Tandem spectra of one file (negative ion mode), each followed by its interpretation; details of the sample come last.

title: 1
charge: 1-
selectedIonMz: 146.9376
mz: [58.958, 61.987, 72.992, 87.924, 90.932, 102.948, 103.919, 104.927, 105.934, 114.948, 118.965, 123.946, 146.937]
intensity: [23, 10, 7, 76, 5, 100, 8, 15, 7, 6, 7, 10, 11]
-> Likely inorganic or metal-containing ion. RT = 6 s Collision energy 40.

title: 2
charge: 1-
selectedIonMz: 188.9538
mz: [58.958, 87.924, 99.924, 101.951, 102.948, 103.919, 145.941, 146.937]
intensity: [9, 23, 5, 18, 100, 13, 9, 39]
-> Likely inorganic or metal-containing ion. RT = 6 s Collision energy 40.

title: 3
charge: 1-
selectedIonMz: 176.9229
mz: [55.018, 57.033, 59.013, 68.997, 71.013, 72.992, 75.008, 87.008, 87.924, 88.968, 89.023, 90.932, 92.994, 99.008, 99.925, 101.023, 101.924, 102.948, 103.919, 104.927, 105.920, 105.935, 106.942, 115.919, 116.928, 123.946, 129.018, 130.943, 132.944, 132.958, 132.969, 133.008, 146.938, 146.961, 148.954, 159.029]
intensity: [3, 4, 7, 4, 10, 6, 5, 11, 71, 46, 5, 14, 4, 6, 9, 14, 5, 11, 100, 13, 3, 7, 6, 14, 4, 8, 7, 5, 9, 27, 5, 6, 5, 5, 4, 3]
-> Likely inorganic or metal-containing ion. The spectrum may be mixed. RT = 8 s Collision energy 40.

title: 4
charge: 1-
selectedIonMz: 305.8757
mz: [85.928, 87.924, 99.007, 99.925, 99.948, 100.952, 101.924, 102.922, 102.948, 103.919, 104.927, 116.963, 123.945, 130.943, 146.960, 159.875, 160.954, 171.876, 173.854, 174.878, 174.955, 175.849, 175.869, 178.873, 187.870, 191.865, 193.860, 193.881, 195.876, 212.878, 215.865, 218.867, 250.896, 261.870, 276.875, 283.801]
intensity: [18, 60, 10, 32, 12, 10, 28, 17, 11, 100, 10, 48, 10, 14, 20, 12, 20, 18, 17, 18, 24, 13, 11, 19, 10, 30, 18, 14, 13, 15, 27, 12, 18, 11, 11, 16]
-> Likely inorganic or metal-containing ion. The spectrum may be mixed. RT = 10 s Collision energy 40.

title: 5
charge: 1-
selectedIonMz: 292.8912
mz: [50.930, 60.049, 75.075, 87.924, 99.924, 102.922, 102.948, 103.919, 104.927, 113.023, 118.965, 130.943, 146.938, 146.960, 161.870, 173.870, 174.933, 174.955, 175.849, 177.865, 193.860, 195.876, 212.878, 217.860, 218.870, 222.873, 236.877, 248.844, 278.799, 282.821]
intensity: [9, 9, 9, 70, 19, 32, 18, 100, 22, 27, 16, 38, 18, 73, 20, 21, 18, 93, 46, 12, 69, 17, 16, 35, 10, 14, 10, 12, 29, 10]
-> Likely inorganic or metal-containing ion. The spectrum may be mixed. RT = 11 s Collision energy 40.

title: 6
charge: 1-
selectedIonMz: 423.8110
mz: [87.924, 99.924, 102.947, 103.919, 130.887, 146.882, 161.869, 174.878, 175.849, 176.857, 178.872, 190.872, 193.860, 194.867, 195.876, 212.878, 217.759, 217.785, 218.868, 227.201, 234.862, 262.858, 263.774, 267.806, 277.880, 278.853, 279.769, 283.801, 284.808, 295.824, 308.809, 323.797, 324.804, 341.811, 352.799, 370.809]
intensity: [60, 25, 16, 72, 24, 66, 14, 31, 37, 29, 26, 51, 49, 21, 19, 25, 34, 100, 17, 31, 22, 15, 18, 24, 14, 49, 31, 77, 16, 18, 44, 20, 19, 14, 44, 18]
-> Likely inorganic or metal-containing ion. The spectrum may be mixed. RT = 11 s Collision energy 40.

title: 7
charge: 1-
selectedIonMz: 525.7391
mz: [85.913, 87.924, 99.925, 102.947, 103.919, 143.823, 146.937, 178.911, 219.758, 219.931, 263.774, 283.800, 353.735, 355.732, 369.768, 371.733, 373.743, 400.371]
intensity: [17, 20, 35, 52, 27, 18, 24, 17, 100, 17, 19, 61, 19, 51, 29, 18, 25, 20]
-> Likely inorganic or metal-containing ion. RT = 12 s Collision energy 40.

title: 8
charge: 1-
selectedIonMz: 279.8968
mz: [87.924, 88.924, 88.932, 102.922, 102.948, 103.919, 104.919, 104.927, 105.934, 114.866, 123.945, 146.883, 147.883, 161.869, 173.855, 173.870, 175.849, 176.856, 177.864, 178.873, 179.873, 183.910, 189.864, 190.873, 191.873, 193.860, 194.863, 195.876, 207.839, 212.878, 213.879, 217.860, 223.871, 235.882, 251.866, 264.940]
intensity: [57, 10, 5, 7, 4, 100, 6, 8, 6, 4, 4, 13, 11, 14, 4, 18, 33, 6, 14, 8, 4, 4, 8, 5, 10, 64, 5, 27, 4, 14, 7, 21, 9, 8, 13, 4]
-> Likely inorganic or metal-containing ion. The spectrum may be mixed. RT = 12 s Collision energy 40.

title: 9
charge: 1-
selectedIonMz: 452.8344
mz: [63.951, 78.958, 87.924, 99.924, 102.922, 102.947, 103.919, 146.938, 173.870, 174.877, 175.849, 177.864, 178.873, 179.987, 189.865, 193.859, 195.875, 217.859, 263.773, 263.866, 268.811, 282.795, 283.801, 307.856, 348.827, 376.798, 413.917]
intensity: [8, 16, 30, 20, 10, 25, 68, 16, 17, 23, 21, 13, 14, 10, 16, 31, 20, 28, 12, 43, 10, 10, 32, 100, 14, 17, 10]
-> Likely inorganic or metal-containing ion. The spectrum may be mixed. RT = 13 s Collision energy 40.

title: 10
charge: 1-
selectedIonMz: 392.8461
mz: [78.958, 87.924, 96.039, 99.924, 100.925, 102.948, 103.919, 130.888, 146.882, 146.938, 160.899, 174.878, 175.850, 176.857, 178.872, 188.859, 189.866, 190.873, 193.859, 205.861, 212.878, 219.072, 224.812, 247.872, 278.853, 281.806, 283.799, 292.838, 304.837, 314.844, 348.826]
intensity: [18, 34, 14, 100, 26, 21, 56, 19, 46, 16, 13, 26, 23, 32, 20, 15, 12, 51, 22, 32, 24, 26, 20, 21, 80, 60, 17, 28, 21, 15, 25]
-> Likely inorganic or metal-containing ion. The spectrum may be mixed. RT = 14 s Collision energy 40.

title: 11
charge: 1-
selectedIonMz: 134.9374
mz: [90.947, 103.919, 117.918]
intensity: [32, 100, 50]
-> Likely inorganic or metal-containing ion. The spectrum may be mixed. RT = 14 s Collision energy 40.

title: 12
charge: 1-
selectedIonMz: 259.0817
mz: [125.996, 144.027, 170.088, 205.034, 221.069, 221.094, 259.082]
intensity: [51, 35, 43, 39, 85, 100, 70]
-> Best ion formula, uncertain: C11H15O7-. This ion alone may not settle the call. The spectrum may be mixed. RT = 20 s Collision energy 40.

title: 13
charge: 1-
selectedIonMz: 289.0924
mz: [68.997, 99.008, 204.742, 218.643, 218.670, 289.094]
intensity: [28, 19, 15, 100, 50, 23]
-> Best ion formula, uncertain: C12H17O8-. This ion alone may not settle the call. Some main peaks are unassigned, so the spectrum may be mixed. RT = 21 s Collision energy 40.

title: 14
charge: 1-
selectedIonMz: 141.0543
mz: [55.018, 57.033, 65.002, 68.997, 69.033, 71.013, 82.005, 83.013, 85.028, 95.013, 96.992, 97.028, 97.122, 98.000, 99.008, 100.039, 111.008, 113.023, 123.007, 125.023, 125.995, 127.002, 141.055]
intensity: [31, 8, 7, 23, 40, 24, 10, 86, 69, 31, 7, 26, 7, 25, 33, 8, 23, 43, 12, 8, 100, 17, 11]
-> Precursor loses C2H4 to 113.023, C3H6 to 99.008, C2H6O to 95.013. The spectrum may be mixed. RT = 22 s Collision energy 40.

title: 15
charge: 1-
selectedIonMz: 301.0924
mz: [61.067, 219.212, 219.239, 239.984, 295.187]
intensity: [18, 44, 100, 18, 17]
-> Best ion formula, uncertain: C13H17O8-. This ion alone may not settle the call. Some main peaks are unassigned, so the spectrum may be mixed. RT = 22 s Collision energy 40.

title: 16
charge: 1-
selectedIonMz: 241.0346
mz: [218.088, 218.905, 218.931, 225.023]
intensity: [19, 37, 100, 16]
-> Likely inorganic or metal-containing ion. The spectrum may be mixed. RT = 23 s Collision energy 40.

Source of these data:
Organism or sample type: Edwardsiella tarda
Instrument: Agilent 6470A
Time: 5 h
Treatment: exogenous L-arginine
Strain: ATCC 15947
Medium: M9 minimal medium
Material: Bacterial cells
Sample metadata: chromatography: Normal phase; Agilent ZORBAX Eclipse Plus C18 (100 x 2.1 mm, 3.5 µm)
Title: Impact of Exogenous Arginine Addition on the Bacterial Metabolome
